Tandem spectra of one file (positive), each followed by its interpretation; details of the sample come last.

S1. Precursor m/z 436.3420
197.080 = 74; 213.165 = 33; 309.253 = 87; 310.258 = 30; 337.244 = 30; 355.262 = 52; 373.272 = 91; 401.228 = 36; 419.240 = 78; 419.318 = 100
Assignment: Ion formula probably C26H46NO4+. Retention 8.1 min.

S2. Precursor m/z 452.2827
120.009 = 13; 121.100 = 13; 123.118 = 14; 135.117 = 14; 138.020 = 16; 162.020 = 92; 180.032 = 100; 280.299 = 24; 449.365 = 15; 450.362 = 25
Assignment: [M+H]+ of C25H41NO4S; best candidate, uncertain: CC(=O)NC(CS(=O)CC=C(C)CCC=C(C)CCC=C(C)CCC=C(C)C)C(=O)O. Retention 8.1 min.

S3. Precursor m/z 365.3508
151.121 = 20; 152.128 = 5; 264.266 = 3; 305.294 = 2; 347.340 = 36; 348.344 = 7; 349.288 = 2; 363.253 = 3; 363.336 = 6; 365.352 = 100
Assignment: Likely formula C23H44N2O ([M+H]+, ion C23H45N2O+). This scan alone may not settle the call. Retention 8.1 min.
Peak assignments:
  365.352 precursor
  347.340 C23H43N2+ (loss of H2O)
  305.294 C20H37N2+ (loss of C3H8O)
  264.266 C18H34N+
  151.121 C9H15N2+

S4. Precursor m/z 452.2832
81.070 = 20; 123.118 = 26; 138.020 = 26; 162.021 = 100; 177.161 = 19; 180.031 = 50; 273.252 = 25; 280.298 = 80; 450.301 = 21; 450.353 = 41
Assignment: Likely formula C25H41NO4S ([M+H]+, ion C25H42NO4S+). This scan alone may not settle the call. Retention 8.1 min.
Candidates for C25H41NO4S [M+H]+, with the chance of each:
  0.34 CC(=O)NC(CS(=O)CC=C(C)CCC=C(C)CCC=C(C)CCC=C(C)C)C(=O)O
  0.66 other
Peak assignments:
  280.298 C19H38N+
  180.031 C5H10NO4S+
  162.021 C5H8NO3S+
  138.020 C3H8NO3S+
  81.070 C6H9+

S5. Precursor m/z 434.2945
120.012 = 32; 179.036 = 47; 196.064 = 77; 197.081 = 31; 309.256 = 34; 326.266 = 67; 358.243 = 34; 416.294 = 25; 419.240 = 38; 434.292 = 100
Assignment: Ion formula probably C22H44NO5S+. This scan alone may not settle the call. Retention 8.2 min.
Candidates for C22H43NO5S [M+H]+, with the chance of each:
  0.14 CCCCCCCCCCCCCCCC(=O)NC(CSCC(O)CO)C(=O)O
  0.86 other
Peak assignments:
  434.292 precursor
  326.266 C19H36NO3+
  197.081 C10H13O4+
  196.064 C6H14NO4S+
  179.036 C6H11O4S+
  120.012 C3H6NO2S+

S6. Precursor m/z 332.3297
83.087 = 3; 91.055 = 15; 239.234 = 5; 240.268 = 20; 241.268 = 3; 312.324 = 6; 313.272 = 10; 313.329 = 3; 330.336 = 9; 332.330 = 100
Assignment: Likely Benzyl-dimethyl-tetradecylammonium, CCCCCCCCCCCCCC[N+](C)(C)Cc1ccccc1 or a close isomer (C23H42N, [M]+). Retention 8.2 min.

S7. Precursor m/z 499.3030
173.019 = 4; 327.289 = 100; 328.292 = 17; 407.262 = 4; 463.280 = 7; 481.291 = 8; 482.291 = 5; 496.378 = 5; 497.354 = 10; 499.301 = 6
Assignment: Tentatively the lipid LPG 17:0 (C23H47O9P, [M+H]+). This scan alone may not settle the call. Retention 8.2 min.
Peak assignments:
  499.301 precursor
  481.291 C23H46O8P+ (loss of H2O)
  463.280 C23H44O7P+ (loss of 2 H2O)
  327.289 C20H39O3+
  173.019 C3H10O6P+

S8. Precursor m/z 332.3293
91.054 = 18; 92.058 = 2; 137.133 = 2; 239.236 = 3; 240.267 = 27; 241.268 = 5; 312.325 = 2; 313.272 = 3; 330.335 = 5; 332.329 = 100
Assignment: Tentatively Benzyl-dimethyl-tetradecylammonium, CCCCCCCCCCCCCC[N+](C)(C)Cc1ccccc1 or a related isomer (C23H42N, [M]+). Class: Benzene and substituted derivatives. This scan alone may not settle the call. Retention 8.2 min.
Candidates, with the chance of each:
  0.54 Benzyl-dimethyl-tetradecylammonium, CCCCCCCCCCCCCC[N+](C)(C)Cc1ccccc1 as [M]+
  0.06 N-benzylhexadecan-1-amine, CCCCCCCCCCCCCCCCNCc1ccccc1 as [M+H]+
  0.05 Piptamine(antibiotic), CCCCCCCCCCCCCCCN(C)Cc1ccccc1 as [M+H]+
  0.35 other
Peak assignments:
  332.329 precursor
  240.267 C16H34N+ (loss of C7H8)
  137.133 C10H17+
  91.054 C7H7+

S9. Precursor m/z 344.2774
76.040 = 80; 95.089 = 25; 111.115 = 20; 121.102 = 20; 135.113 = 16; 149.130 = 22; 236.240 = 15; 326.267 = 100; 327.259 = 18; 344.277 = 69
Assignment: Ion formula C19H38NO4+; adduct and structure open. Retention 8.2 min.

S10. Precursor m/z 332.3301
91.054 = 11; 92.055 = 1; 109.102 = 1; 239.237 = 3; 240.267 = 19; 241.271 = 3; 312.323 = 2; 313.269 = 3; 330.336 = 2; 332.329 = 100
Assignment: Tentatively Benzyl-dimethyl-tetradecylammonium, CCCCCCCCCCCCCC[N+](C)(C)Cc1ccccc1 or a related isomer (C23H42N, [M]+). This scan alone may not settle the call. Retention 8.2 min.
Candidates, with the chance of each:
  0.54 Benzyl-dimethyl-tetradecylammonium, CCCCCCCCCCCCCC[N+](C)(C)Cc1ccccc1 as [M]+
  0.05 N-benzylhexadecan-1-amine, CCCCCCCCCCCCCCCCNCc1ccccc1 as [M+H]+
  0.04 Piptamine(antibiotic), CCCCCCCCCCCCCCCN(C)Cc1ccccc1 as [M+H]+
  0.37 other
Peak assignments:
  332.329 precursor
  240.267 C16H34N+ (loss of C7H8)
  109.102 C8H13+
  91.054 C7H7+

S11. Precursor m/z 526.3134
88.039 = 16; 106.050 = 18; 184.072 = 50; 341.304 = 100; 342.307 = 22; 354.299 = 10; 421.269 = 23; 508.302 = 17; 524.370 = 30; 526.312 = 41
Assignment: Probably LPS 18:0, C24H48NO9P, as [M+H]+. Retention 8.2 min.
Peak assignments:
  526.312 precursor
  508.302 C24H47NO8P+ (loss of H2O)
  421.269 C21H42O6P+
  354.299 C21H40NO3+
  341.304 C21H41O3+
  184.072 C5H15NO4P+
  106.050 C3H8NO3+
  88.039 C3H6NO2+

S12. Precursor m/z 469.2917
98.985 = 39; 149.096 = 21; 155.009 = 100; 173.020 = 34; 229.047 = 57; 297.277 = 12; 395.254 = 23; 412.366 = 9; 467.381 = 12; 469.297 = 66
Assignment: Formula: undetermined. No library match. Retention 8.2 min.

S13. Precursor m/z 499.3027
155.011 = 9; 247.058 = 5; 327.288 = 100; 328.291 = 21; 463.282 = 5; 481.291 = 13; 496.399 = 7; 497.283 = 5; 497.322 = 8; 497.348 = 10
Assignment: Tentatively the lipid LPG 17:0 (C23H47O9P, [M+H]+). Retention 8.2 min.
Peak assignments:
  481.291 C23H46O8P+ (loss of H2O)
  463.282 C23H44O7P+ (loss of 2 H2O)
  327.288 C20H39O3+

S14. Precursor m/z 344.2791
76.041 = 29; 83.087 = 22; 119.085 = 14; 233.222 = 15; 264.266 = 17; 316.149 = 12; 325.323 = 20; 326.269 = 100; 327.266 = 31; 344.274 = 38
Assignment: Ion formula probably C19H38NO4+. Retention 8.3 min.

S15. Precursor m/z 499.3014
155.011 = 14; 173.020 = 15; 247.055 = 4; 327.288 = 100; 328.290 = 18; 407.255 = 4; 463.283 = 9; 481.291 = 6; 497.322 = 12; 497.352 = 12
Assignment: Tentatively the lipid LPG 17:0 (C23H47O9P, [M+H]+). Retention 8.3 min.
Peak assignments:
  481.291 C23H46O8P+ (loss of H2O)
  463.283 C23H44O7P+ (loss of 2 H2O)
  407.255 C20H40O6P+ (loss of C3H8O3)
  327.288 C20H39O3+
  247.055 C6H16O8P+
  173.020 C3H10O6P+

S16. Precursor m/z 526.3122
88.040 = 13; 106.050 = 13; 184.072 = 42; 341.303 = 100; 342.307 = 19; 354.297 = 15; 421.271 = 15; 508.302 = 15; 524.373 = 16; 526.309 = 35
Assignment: Tentatively the lipid LPS 18:0 (C24H48NO9P, [M+H]+). Retention 8.3 min.
Peak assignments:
  526.309 precursor
  508.302 C24H47NO8P+ (loss of H2O)
  421.271 C21H42O6P+
  354.297 C21H40NO3+
  341.303 C21H41O3+
  184.072 C5H15NO4P+
  106.050 C3H8NO3+
  88.040 C3H6NO2+

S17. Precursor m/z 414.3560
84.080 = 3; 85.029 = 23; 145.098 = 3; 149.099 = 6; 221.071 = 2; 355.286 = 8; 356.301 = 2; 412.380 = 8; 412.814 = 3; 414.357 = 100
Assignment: Ion formula C24H48NO4+; adduct and structure open. Retention 8.3 min.

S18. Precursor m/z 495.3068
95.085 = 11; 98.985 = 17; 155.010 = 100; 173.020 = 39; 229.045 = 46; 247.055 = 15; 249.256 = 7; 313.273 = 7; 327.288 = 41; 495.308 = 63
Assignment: Probably LPG O-18:2, C24H47O8P, as [M+H]+. Retention 8.3 min.
Peak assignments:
  495.308 precursor
  327.288 C20H39O3+
  313.273 C19H37O3+
  249.256 C18H33+
  229.045 C6H14O7P+
  173.020 C3H10O6P+
  155.010 C3H8O5P+
  98.985 H4O4P+
  95.085 C7H11+

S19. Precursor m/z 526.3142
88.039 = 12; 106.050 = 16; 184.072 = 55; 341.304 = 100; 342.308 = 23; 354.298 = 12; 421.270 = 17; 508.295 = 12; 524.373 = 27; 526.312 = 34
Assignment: Tentatively the lipid LPS 18:0 (C24H48NO9P, [M+H]+). Retention 8.3 min.
Peak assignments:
  526.312 precursor
  421.270 C21H42O6P+
  354.298 C21H40NO3+
  341.304 C21H41O3+
  184.072 C5H15NO4P+
  106.050 C3H8NO3+
  88.039 C3H6NO2+

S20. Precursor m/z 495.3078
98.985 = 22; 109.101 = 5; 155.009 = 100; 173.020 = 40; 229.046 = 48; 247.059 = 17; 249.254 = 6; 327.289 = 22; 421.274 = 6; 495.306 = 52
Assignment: Probably LPG O-18:2, C24H47O8P, as [M+H]+. Retention 8.3 min.
Peak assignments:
  495.306 precursor
  327.289 C20H39O3+
  229.046 C6H14O7P+
  173.020 C3H10O6P+
  155.009 C3H8O5P+
  109.101 C8H13+
  98.985 H4O4P+

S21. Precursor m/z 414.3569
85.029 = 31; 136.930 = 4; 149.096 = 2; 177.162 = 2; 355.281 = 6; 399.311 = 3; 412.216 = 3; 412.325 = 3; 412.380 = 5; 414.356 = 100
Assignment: Ion formula probably C24H48NO4+. Retention 8.3 min.
Peak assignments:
  414.356 precursor
  355.281 C21H39O4+ (loss of C3H9N)
  177.162 C13H21+
  149.096 C10H13O+
  85.029 C4H5O2+

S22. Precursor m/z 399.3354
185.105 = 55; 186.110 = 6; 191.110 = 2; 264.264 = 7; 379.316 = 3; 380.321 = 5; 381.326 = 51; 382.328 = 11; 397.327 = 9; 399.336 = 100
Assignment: Losses from the precursor: H2O to 381.326. Formula candidates: C26H43N2O+ (43% of fragment height). If right, neutral C26H42N2O, [M+H]+. Under C26H43N2O+: fragments: 381.326 C26H41N2+, 185.105 C12H13N2+. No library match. Retention 8.3 min.

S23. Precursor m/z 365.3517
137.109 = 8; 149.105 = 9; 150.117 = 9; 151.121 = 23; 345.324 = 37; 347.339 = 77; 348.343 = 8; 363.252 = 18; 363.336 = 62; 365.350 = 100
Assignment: Ion formula C23H45N2O+; adduct and structure open. This scan alone may not settle the call. Retention 8.3 min.

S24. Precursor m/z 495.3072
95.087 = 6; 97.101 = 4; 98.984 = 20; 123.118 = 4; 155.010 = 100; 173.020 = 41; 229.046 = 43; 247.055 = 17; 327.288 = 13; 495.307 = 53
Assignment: Probably LPG O-18:2, C24H47O8P, as [M+H]+. Retention 8.3 min.
Peak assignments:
  495.307 precursor
  327.288 C20H39O3+
  229.046 C6H14O7P+
  173.020 C3H10O6P+
  155.010 C3H8O5P+
  98.984 H4O4P+
  97.101 C7H13+

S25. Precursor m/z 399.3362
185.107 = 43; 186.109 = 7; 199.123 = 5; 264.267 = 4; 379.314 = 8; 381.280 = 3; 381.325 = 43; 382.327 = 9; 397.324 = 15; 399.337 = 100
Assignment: Losses from the precursor: H2O to 381.325. Formula candidates: C24H48O2P+ (48% of fragment height). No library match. Retention 8.3 min.

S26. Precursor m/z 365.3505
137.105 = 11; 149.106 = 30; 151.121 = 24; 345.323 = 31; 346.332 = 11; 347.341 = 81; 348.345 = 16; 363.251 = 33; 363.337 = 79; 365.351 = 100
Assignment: Likely formula C23H44N2O ([M+H]+, ion C23H45N2O+). Retention 8.3 min.

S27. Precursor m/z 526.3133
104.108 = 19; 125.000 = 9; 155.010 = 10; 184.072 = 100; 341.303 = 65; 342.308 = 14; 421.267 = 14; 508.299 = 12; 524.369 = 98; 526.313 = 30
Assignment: Tentatively the lipid LPS 18:0 (C24H48NO9P, [M+H]+). Retention 8.3 min.
Peak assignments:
  526.313 precursor
  508.299 C24H47NO8P+ (loss of H2O)
  421.267 C21H42O6P+
  341.303 C21H41O3+
  184.072 C5H15NO4P+
  155.010 C3H8O5P+
  125.000 C2H6O4P+
  104.108 C5H14NO+

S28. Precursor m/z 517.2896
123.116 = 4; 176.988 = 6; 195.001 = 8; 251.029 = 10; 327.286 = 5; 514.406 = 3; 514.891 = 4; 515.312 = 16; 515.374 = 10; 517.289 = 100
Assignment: Ion formula probably C24H47NaO8P+. This scan alone may not settle the call. Retention 8.4 min.

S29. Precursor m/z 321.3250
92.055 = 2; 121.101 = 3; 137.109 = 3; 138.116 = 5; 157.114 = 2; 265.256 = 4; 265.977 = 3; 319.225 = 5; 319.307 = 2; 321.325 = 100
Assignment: Low-mass fragments fit 121.101 C9H13+. Formula: undetermined. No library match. Retention 8.4 min.

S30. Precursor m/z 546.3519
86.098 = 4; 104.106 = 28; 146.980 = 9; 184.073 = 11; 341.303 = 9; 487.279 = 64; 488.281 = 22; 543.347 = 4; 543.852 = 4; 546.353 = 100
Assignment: Tentatively the lipid LPC 18:0 (C26H54NO7P, [M+Na]+). Retention 8.4 min.
Peak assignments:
  546.353 precursor
  487.279 C23H45NaO7P+ (loss of C3H9N)
  341.303 C21H41O3+
  146.980 C2H5NaO4P+
  104.106 C5H14NO+

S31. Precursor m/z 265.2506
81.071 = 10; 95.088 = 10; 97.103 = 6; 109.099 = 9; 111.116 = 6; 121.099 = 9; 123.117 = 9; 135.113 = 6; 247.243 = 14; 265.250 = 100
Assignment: Ion formula C18H33O+; adduct and structure open. This scan alone may not settle the call. Retention 8.4 min.

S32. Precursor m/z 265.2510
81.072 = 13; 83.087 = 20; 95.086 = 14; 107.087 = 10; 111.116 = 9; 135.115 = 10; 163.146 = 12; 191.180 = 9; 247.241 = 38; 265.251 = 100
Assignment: Likely formula C18H34O2 ([M+H-H2O]+, ion C18H33O+). Class: Fatty Acyls. Retention 8.4 min.
Peak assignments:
  265.251 precursor
  247.241 C18H31+ (loss of H2O)
  191.180 C14H23+ (loss of C4H10O)
  163.146 C12H19+
  135.115 C10H15+
  111.116 C8H15+
  95.086 C7H11+

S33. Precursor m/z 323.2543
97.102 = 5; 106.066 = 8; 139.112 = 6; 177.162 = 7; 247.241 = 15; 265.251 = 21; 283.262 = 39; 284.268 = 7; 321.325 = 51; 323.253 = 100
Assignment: Low-mass fragments fit 106.066 C7H8N+, 97.102 C7H13+. Formula: undetermined. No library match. Retention 8.5 min.

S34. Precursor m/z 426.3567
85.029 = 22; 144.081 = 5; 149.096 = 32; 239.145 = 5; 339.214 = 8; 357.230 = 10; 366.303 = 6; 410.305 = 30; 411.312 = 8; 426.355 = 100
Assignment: Ion formula C25H48NO4+; adduct and structure open. This scan alone may not settle the call. Retention 8.5 min.

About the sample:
Organism: Mus musculus
MS platform: maXis
Preparation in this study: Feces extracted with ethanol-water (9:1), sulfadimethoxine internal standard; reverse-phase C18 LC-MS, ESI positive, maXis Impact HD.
Extract: ethanol-water (9:1)
Health: FVB, NASH driven HCC
Strain: FVB
Material: feces
Time: 5 months
Method: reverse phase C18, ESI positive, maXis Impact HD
Treatment: high-fat diet
Antibiotics: none
Project: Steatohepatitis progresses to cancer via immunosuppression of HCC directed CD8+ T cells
